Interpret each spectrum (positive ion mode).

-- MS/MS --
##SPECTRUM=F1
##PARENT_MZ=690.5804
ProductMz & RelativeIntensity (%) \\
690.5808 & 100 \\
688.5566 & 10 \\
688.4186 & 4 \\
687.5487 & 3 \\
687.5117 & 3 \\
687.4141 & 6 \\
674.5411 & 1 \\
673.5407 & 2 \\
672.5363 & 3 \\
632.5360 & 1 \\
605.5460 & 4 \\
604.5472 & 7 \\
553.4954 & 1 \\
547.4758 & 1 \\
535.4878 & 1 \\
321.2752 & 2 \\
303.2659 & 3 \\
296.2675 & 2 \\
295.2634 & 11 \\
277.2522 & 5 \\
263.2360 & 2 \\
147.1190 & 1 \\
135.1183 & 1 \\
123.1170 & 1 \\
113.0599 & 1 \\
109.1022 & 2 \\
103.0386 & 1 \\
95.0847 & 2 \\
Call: Low-mass fragments fit 123.1170 C9H15+, 113.0599 C6H9O2+, 103.0386 C4H7O3+. Elutes at 633 s.

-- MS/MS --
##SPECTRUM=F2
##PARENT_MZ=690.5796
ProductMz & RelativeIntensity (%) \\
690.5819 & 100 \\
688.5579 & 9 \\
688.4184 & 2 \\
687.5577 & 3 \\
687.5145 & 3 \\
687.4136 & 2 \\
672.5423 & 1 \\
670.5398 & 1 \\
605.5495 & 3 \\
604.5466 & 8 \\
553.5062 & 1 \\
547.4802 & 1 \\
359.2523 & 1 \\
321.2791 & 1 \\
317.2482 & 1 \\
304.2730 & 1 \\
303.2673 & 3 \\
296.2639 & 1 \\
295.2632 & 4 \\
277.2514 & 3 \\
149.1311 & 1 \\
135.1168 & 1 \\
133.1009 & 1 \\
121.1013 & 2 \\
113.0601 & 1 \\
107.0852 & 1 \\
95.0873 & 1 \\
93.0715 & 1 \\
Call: Low-mass fragments fit 133.1009 C10H13+, 113.0601 C6H9O2+, 107.0852 C8H11+. Elutes at 631 s.

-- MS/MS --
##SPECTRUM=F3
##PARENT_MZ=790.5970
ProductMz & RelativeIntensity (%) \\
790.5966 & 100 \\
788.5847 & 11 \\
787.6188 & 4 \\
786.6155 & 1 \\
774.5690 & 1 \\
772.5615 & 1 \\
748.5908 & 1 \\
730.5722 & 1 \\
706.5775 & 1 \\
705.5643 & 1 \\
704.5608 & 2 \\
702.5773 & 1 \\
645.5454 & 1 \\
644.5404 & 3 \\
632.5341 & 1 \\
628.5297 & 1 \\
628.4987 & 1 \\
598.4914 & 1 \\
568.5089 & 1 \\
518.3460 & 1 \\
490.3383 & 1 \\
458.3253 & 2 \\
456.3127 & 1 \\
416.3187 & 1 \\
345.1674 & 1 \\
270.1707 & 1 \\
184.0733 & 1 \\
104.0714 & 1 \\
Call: Losses from the precursor: C6H10O4 to 644.5404. Low-mass fragments fit 104.0714 C4H10NO2+. Elutes at 631 s.

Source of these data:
Source given for the study: food metagenome
Instrument: maXis
This injection: method: dilution 1x; material: avocado
Title: GFOP - subsets - Qemistree
